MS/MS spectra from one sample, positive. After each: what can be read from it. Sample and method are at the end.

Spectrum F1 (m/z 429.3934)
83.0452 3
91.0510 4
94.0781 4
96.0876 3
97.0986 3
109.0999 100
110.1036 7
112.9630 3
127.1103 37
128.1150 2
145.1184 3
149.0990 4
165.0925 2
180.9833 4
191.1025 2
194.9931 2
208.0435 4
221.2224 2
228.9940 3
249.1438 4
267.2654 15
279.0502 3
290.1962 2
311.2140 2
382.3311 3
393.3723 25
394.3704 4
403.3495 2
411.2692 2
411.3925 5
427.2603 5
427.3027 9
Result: Neutral losses: 2 H2O to 393.3723. Composition C26H53O4+; not identified further. This scan alone may not settle the call. tR 8.4 min.

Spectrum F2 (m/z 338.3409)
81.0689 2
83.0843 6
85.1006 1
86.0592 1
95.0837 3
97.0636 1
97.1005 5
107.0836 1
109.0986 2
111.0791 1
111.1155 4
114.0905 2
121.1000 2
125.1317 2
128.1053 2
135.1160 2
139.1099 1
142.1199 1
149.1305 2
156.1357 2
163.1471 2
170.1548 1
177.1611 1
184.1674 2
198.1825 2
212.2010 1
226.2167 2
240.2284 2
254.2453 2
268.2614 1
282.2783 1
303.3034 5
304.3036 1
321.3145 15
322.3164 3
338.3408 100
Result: Neutral losses: NH3 to 321.3145, H2O + NH3 to 303.3034. Main product ions: 321.3145 C22H41O+, 303.3034 C22H39+, 114.0905 C6H12NO+, 97.1005 C7H13+. Tentatively the lipid FA 22:1 amide (C22H43NO, [M+H]+). Estimated probability 0.50. tR 8.4 min.

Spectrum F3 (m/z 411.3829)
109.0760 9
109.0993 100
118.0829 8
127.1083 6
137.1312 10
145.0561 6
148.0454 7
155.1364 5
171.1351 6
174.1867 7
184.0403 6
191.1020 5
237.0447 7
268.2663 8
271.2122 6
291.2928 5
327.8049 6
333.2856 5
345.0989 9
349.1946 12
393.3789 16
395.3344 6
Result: Composition C26H51O3+; not identified further. This scan alone may not settle the call. Much of the strong signal is not assigned to this ion. tR 8.4 min.

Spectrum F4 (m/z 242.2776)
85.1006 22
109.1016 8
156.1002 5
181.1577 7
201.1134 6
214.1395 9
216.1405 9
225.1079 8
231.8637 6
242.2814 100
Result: No formula scored well. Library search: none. tR 8.5 min.

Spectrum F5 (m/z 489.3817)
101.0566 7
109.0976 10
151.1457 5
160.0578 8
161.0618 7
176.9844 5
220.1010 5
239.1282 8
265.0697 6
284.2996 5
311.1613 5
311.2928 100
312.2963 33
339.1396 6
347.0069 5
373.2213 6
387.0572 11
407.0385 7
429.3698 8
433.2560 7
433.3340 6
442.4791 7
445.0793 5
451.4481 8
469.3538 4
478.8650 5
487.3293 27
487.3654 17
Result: Ion formula probably C27H53O7+. This scan alone may not settle the call. Estimated probability 0.87. tR 8.5 min.

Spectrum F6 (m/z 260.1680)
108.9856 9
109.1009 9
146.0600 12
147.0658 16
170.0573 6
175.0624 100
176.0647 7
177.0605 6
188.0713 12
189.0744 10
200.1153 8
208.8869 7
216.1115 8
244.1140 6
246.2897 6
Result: Likely calcium adduct ion: CaC15H26N+. This scan alone may not settle the call. Estimated probability 0.55. tR 8.5 min.

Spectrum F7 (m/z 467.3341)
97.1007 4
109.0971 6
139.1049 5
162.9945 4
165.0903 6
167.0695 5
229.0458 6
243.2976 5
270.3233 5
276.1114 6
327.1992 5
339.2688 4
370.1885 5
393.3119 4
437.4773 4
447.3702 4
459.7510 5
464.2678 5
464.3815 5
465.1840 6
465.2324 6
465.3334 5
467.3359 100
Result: Ion formula probably C25H48NaO6+. This ion alone may not settle the call. tR 8.5 min.

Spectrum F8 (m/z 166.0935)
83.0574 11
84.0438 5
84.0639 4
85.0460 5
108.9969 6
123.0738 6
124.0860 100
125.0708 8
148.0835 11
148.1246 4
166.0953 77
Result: Neutral losses: H2O to 148.0835. Small ions: 124.0860 C6H10N3+. No formula scored well. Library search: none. tR 8.5 min.

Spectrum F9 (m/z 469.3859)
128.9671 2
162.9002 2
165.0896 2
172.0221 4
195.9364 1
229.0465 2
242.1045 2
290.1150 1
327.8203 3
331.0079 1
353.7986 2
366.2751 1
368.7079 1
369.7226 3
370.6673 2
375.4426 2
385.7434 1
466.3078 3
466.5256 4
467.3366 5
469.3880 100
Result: Ion formula probably C26H54NaO5+. This ion alone may not settle the call. tR 8.5 min.

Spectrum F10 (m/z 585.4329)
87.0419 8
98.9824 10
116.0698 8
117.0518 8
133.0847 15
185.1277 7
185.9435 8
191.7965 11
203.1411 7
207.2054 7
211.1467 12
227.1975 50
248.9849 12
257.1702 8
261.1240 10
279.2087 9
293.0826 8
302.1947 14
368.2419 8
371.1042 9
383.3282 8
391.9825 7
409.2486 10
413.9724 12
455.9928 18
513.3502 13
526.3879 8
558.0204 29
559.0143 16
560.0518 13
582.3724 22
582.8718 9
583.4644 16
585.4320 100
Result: Ion formula probably C31H62NaO8+. This scan alone may not settle the call. Much of the strong signal is not assigned to this ion. tR 8.5 min.

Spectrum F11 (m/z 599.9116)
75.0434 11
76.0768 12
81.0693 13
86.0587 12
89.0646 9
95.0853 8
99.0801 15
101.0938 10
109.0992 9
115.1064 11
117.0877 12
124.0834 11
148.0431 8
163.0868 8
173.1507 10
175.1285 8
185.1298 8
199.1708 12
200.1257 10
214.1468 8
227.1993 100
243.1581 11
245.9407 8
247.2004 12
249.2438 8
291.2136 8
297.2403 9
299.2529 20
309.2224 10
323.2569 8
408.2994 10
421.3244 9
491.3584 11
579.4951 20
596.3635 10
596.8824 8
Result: Small ions: 95.0853 C7H11+, 81.0693 C6H9+, 75.0434 C3H7O2+. No formula scored well. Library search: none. tR 8.6 min.

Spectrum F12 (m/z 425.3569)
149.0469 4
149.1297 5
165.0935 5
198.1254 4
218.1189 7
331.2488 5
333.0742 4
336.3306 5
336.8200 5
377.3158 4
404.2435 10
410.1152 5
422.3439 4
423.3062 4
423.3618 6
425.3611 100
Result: Ion formula probably C24H50NaO4+. This ion alone may not settle the call. tR 8.6 min.

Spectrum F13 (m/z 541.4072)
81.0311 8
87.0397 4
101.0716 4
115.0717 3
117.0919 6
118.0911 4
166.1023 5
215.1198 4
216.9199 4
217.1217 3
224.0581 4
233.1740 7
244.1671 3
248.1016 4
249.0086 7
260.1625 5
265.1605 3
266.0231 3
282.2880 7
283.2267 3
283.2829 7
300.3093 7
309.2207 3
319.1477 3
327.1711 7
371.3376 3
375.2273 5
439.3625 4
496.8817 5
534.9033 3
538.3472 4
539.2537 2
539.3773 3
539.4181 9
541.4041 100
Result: Ion formula probably C29H58NaO7+. This ion alone may not settle the call. tR 8.6 min.

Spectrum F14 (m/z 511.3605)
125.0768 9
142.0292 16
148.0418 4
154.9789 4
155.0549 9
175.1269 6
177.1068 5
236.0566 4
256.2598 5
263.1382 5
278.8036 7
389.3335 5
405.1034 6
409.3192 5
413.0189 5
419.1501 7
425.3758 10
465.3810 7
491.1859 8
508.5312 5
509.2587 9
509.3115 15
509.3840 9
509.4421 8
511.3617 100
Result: Ion formula probably C27H52NaO7+. This ion alone may not settle the call. tR 8.6 min.

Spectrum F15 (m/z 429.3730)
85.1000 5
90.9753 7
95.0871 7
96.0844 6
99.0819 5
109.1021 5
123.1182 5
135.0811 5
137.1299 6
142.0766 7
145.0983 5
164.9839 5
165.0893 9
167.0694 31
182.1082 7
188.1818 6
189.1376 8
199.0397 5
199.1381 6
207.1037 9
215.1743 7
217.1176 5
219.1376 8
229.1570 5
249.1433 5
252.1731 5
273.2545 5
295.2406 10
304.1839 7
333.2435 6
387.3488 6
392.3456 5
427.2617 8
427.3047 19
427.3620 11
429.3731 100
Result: Assigned ions: 229.1570 C16H21O+, 219.1376 C14H19O2+, 135.0811 C9H11O+. Ion formula probably C29H49O2+. tR 8.6 min.

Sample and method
Organism or sample type: Homo sapiens
Instrument: maXis impact HD
Study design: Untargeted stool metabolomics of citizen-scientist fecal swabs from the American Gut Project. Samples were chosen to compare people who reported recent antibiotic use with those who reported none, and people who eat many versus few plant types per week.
Extract: 90% ethanol-water
Material: stool (fecal swab)
Method: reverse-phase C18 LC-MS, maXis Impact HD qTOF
Data set: American Gut Phase 1 - Metabolomics
